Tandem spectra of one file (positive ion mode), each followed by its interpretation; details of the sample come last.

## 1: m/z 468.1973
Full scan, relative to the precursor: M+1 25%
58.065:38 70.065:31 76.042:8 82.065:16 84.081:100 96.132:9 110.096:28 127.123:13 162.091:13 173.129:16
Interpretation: Candidate ion formulas, none certain: C21H30N3O9+, score 0.78. Top candidate: [M+H]+ of C21H29N3O9. If C21H30N3O9+: main product ions: 173.129 C8H17N2O2+, 162.091 C10H12NO+, 127.123 C7H15N2+, 110.096 C7H12N+, 84.081 C5H10N+, 82.065 C5H8N+, 70.065 C4H8N+, 58.065 C3H8N+. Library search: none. Observed at 13.6 min. Collision energy 50.

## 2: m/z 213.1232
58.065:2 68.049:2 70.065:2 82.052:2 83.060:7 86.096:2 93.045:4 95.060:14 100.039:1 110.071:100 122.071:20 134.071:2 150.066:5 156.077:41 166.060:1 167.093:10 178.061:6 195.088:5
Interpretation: The ion is C10H17N2O3+. This scan alone may not settle the call. The spectrum may be mixed. Observed at 13.6 min. Collision energy 50.

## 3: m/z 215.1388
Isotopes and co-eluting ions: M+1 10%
70.065:100[C4H8N+] 72.081:3 84.081:3 98.097:1 116.070:2 132.065:1 187.123:1 215.139:4[C10H19N2O3+ (precursor)]
Interpretation: [M+H]+ of C10H18N2O3; probably H-Pro-Val-OH, CC(C)C(NC(=O)C1CCCN1)C(=O)O or a near isomer. Likely class: Carboxylic acids and derivatives. (p = 0.77). Observed at 13.6 min. Collision energy 50.
Structure candidates for C10H18N2O3 [M+H]+, most likely first: H-Pro-Val-OH, CC(C)C(NC(=O)C1CCCN1)C(=O)O (0.77); none of these (0.23)

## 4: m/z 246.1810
60.056:33 70.065:100[C4H8N+] 71.049:3 72.081:11[C4H10N+] 84.081:8[C5H10N+] 112.087:14[C5H10N3+] 113.071:3 114.066:21[C4H8N3O+] 114.102:4 115.087:11[C5H11N2O+] 116.071:35[C5H10NO2+] 130.097:10[C5H12N3O+] 158.092:35[C6H12N3O2+ (loss of C5H12O)] 175.119:59 186.123:5[C8H16N3O2+ (loss of C3H8O)] 187.108:8[C8H15N2O3+ (loss of C3H9N)] 211.119:5 229.130:13
Interpretation: C11H24N3O3+; most likely C11H23N3O3 as [M+H]+. No structure assigned. Likely class: Carboxylic acids and derivatives. (p = 0.88) The spectrum may be mixed. Observed at 13.6 min. Collision energy 50.

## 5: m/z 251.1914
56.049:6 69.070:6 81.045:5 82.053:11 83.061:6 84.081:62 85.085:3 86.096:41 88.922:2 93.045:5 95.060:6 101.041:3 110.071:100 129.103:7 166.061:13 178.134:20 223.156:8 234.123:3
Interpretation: Small ions: 86.096 C5H12N+. Possible markers: 86.096 (leucine or isoleucine immonium). No confident formula. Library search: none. The spectrum may be mixed. Observed at 13.6 min. Collision energy 50.

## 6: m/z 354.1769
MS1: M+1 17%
84.081:34[C5H10N+] 95.061:12[C5H7N2+] 107.060:15[C6H7N2+] 109.076:11[C6H9N2+] 119.061:36[C7H7N2+] 121.076:19[C7H9N2+] 122.071:15[C6H8N3+] 126.885:7 134.071:32[C7H8N3+] 135.054:15 136.086:45[C7H10N3+] 147.055:44[C8H7N2O+] 162.066:11[C8H8N3O+] 164.082:100[C8H10N3O+] 180.076:20[C8H10N3O2+] 185.092:15[C8H13N2O3+] 191.046:11[C9H7N2O3+]
Interpretation: C15H24N5O5+; most likely C15H23N5O5 as [M+H]+. No structure assigned. (p = 0.76). Observed at 13.6 min. Collision energy 50.

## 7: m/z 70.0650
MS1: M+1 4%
41.038:1[C3H5+ (loss of CH3N)] 43.054:1[C3H7+ (loss of HCN)] 68.049:1 70.065:100[C4H8N+ (precursor)]
Interpretation: The ion is C4H8N+. May be an in-source fragment. (p = 0.99). Observed at 13.6 min. Collision energy 50.

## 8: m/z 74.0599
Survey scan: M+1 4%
40.641:2 42.090:3 54.118:3 56.049:88[C3H6N+ (loss of H2O)] 57.033:41[C3H5O+ (loss of NH3)] 62.263:3 63.816:3 74.060:100[C3H8NO+ (precursor)]
Interpretation: The ion is C3H8NO+. May be an in-source fragment. (p = 1.00). Observed at 13.6 min. Collision energy 50.

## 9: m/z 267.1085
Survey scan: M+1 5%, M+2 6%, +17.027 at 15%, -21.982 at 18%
52.052:2 81.045:3 83.060:7[C4H7N2+] 84.044:32[C4H6NO+] 84.081:3 93.045:2 95.060:5[C5H7N2+] 110.071:100[C5H8N3+] 156.076:23[C6H10N3O2+] 176.082:26[C9H10N3O+ (loss of C2H5NO3)] 204.078:3 221.103:24[C10H13N4O2+ (loss of CH2O2)] 249.098:10[C11H13N4O3+ (loss of H2O)] 267.109:5[C11H15N4O4+ (precursor)]
Interpretation: Tentatively O=C1CCC(C(=O)NC(Cc2cnc[nH]2)C(=O)O)N1 or a related isomer (C11H14N4O4, [M+H]+). Likely class: Carboxylic acids and derivatives. (p = 0.52). Observed at 13.7 min. Collision energy 50.
Structure candidates for C11H14N4O4 [M+H]+, most likely first: O=C1CCC(C(=O)NC(Cc2cnc[nH]2)C(=O)O)N1 (0.37); none of these (0.63)

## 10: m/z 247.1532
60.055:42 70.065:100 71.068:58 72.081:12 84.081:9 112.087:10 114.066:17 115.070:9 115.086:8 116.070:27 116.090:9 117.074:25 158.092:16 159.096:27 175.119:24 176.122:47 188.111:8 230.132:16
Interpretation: Small ions: 158.092 C6H12N3O2+, 115.086 C5H11N2O+, 114.066 C4H8N3O+, 112.087 C5H10N3+, 84.081 C5H10N+, 72.081 C4H10N+, 70.065 C4H8N+. Possible markers: 70.065 (proline immonium). No confident formula. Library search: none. The spectrum may be mixed. Observed at 13.7 min. Collision energy 50.

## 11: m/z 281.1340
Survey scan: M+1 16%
56.050:40[C3H6N+] 72.044:100[C3H6NO+] 96.044:56[C5H6NO+] 120.065:32[C4H10NO3+] 144.065:31[C6H10NO3+] 162.076:38[C6H12NO4+]
Interpretation: Ion formula probably C10H21N2O7+. This scan alone may not settle the call. (p = 0.80). Observed at 13.7 min. Collision energy 50.
Structure candidates for C10H20N2O7 [M+H]+, most likely first: CC(O)C(N)C(=O)OC1OC(CO)C(O)C(O)C1N (0.11); none of these (0.89)

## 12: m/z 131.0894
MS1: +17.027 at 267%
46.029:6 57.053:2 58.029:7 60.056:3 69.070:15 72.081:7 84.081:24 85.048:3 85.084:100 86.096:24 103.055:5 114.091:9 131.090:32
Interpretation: The ion is C6H12NO2+. What was isolated is the M+1 isotope of that ion. Observed at 13.7 min. Collision energy 50.

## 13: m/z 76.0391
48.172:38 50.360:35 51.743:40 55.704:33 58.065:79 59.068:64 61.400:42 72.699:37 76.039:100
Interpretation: Ion formula probably C2H6NO2+. Some main peaks are unassigned, so the spectrum may be mixed. Observed at 13.7 min. Collision energy 50.

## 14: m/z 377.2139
70.065:100[C4H8N+] 74.060:52[C3H8NO+] 84.081:91[C5H10N+] 130.087:59[C6H12NO2+] 175.120:58[C6H15N4O2+] 377.215:66[C14H29N6O6+ (precursor)]
Interpretation: C14H29N6O6+; most likely C14H28N6O6 as [M+H]+. No structure assigned. Likely class: Polypeptides. This scan alone may not settle the call. (p = 0.82). Observed at 13.7 min. Collision energy 50.

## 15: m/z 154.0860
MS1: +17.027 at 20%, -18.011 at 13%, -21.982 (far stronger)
108.081:51[C7H10N+ (loss of CH2O2)] 126.091:11[C7H12NO+ (loss of CO)] 151.056:11 154.086:100[C8H12NO2+ (precursor)]
Interpretation: C8H12NO2+; most likely C8H11NO2 as [M+H]+. No structure assigned. (p = 0.79). Observed at 13.7 min. Collision energy 50.

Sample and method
Organism or sample type: Escherichia coli
Acquired on: Thermo Orbitrap Exploris 240
Run details: material: culture supernatant; dose: 4x MIC; strain: clinical isolate; time: 2 h
Title: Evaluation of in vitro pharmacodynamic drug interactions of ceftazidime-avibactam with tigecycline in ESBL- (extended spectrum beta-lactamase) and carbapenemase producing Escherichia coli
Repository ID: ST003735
